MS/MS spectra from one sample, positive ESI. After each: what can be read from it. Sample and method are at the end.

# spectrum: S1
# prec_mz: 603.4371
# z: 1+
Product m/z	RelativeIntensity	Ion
603.4376	999	precursor
585.4268	318	C35H57N2O5+ (H2O lost)
567.4175	75	C35H55N2O4+ (2 H2O lost)
526.3897	23	C33H52NO4+ (C2H7NO2 lost)
508.3789	25	C33H50NO3+ (C2H9NO3 lost)
264.2325	215	C17H30NO+
246.2219	145	C17H28N+
234.1858	16	C15H24NO+
216.1309	29
215.1281	59	C11H19O4+
177.1126	16
153.1152	20
143.1067	22	C8H15O2+
140.1071	21	C8H14NO+
133.1013	17
133.0860	57
119.0857	21	C9H11+
117.0547	22	C5H9O3+
107.0857	16	C8H11+
105.0699	23	C8H9+
100.0474	53
99.0807	35	C6H11O+
99.0442	252	C5H7O2+
96.0809	23	C6H10N+
95.0493	19	C6H7O+
89.0598	117
87.0442	27	C4H7O2+
81.0701	32	C6H9+
$$$$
Likely formula C35H58N2O6 ([M+H]+, ion C35H59N2O6+). Observed at 396 s.

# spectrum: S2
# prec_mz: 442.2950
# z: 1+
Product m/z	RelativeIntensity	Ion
442.2958	999	precursor
425.1794	35
410.2689	70	C26H36NO3+ (CH4O lost)
407.2102	48
407.1635	96
389.1971	62
389.1579	44
379.1750	50
371.1868	40
361.2025	44
361.1643	52
347.1490	41
343.1915	46	C21H27O4+ (C6H13N lost)
343.1541	36
329.1383	35
215.1671	722	C15H21N+•
214.1592	153	C15H20N+
200.1435	284	C14H18N+
160.1122	34	C11H14N+
155.1066	35	C9H15O2+
143.1067	60	C8H15O2+
141.0912	45	C8H13O2+
123.0803	36	C8H11O+
119.0856	36	C9H11+
111.0807	34	C7H11O+
107.0856	40	C8H11+
101.0598	76	C5H9O2+
95.0493	36	C6H7O+
$$$$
Ion formula probably C27H40NO4+. This scan alone may not settle the call. Observed at 396 s.

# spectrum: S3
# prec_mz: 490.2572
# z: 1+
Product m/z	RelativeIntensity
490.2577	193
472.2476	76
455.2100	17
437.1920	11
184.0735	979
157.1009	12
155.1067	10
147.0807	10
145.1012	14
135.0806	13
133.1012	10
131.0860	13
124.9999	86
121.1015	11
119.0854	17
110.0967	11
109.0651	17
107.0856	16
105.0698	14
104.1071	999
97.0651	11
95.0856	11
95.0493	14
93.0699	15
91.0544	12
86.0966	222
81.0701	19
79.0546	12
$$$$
Ranked ion formulas (unconfirmed): C23H41NO8P+, score 0.75. Top candidate: [M+H]+ of C23H40NO8P. Assuming C23H41NO8P+: assigned ions: 472.2476 C23H39NO7P+, 184.0735 C5H15NO4P+, 124.9999 C2H6O4P+, 104.1071 C5H14NO+, 86.0966 C5H12N+. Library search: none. Observed at 402 s.

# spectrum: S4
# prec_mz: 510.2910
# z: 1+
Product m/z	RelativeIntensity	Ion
492.2337	98
411.2088	101
267.1594	999	C15H23O4+
249.1484	177	C15H21O3+
193.1223	94	C12H17O2+
177.1277	247	C12H17O+
175.1120	503	C12H15O+
159.1169	147	C12H15+
157.1013	413	C12H13+
147.1170	248	C11H15+
147.0808	76	C10H11O+
145.1014	81
133.1013	203
131.0857	117	C10H11+
129.0701	108	C10H9+
121.1013	104
119.0857	121	C9H11+
109.0649	86	C7H9O+
107.0857	75	C8H11+
105.0700	94	C8H9+
99.0806	86	C6H11O+
97.0649	114	C6H9O+
95.0493	128	C6H7O+
93.0700	124	C7H9+
91.0543	343	C7H7+
83.0494	107	C5H7O+
81.0702	134	C6H9+
79.0545	89	C6H7+
$$$$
Ion formula probably C23H44NO11+. Observed at 403 s.

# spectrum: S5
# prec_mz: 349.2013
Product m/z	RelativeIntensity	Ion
349.2016	851	precursor
331.1905	999	C20H27O4+ (H2O lost)
331.1539	655
313.1804	548	C20H25O3+ (2 H2O lost)
313.1437	345
303.1593	493	C18H23O4+ (C2H6O lost)
285.1847	371	C19H25O2+ (CH2O2 + H2O lost)
285.1487	471	C18H21O3+ (C2H8O2 lost)
272.1580	320
271.1330	311	C17H19O3+ (C3H10O2 lost)
257.1539	369	C17H21O2+ (C3H8O3 lost)
243.1382	340	C16H19O2+
229.1230	308	C15H17O2+
177.0916	338	C11H13O2+
173.0965	391	C12H13O+
161.0960	313	C11H13O+
159.1170	345	C12H15+
145.1012	337
135.0805	467	C9H11O+
133.1013	369
123.0808	333	C8H11O+
119.0857	435	C9H11+
109.0650	361	C7H9O+
107.0856	338	C8H11+
105.0700	353	C8H9+
95.0492	320	C6H7O+
93.0700	435	C7H9+
81.0701	440	C6H9+
$$$$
Likely formula C20H28O5 ([M+H]+, ion C20H29O5+). Observed at 405 s.

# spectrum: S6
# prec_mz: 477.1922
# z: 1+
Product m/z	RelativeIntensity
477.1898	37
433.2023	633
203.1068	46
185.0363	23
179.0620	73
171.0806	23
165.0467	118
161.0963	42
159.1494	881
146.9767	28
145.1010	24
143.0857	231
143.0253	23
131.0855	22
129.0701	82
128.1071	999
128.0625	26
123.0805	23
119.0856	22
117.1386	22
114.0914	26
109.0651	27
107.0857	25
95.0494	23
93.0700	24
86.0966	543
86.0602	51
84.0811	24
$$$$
Losses from the precursor: CO2 to 433.2023. Fragments with one fitting formula: 159.1494 C8H19N2O+, 143.0857 C11H11+, 129.0701 C10H9+, 128.1071 C7H14NO+, 86.0966 C5H12N+, 86.0602 C4H8NO+. Often a marker: 86.0966 (leucine or isoleucine immonium); isomers are possible. Ranked ion formulas (unconfirmed): C22H35Cl2N2O5+, score 0.08. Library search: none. Observed at 406 s.

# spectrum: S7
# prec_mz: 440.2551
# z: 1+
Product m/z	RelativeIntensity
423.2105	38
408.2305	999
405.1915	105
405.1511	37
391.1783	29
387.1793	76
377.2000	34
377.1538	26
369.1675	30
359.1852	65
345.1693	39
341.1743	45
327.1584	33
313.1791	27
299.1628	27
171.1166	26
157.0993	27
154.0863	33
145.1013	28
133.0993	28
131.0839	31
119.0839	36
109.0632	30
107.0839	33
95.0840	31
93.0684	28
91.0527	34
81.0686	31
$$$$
Ion formula probably C25H34N3O4+. The call may need more than this one scan. Observed at 406 s.

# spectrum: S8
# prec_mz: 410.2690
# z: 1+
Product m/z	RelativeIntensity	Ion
410.2693	999	precursor
393.1915	55
393.1527	32
378.2430	112	C25H32NO2+ (CH4O lost)
375.1804	79
375.1422	32
361.1651	17
357.1697	42
347.1861	31
347.1484	20
329.1751	42
315.1594	20
311.1643	26	C20H23O3+ (C6H13N lost)
283.1693	18	C19H23O2+
269.1534	18	C18H21O2+
215.1671	285	C15H21N+•
214.1593	60	C15H20N+
212.1432	36	C15H18N+
200.1434	83	C14H18N+
199.1330	21	C11H19O3+
158.0964	37	C11H12N+
157.1014	22	C12H13+
133.1013	29
119.0857	21	C9H11+
107.0857	19	C8H11+
105.0700	35	C8H9+
95.0857	18	C7H11+
93.0700	20	C7H9+
$$$$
Tentatively COC(=O)C=C1CCC2C3CC=C4C=C(N5CCCC5)CCC4(C)C3C(=O)CC12C or a related isomer (C26H35NO3, [M+H]+). Observed at 406 s.
Candidates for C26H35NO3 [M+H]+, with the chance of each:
COC(=O)C=C1CCC2C3CC=C4C=C(N5CCCC5)CCC4(C)C3C(=O)CC12C 0.16
other 0.84

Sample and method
Source given for the study: Ocean Environmental Samples
MS platform: Q Exactive
Method: Q Exactive
Project: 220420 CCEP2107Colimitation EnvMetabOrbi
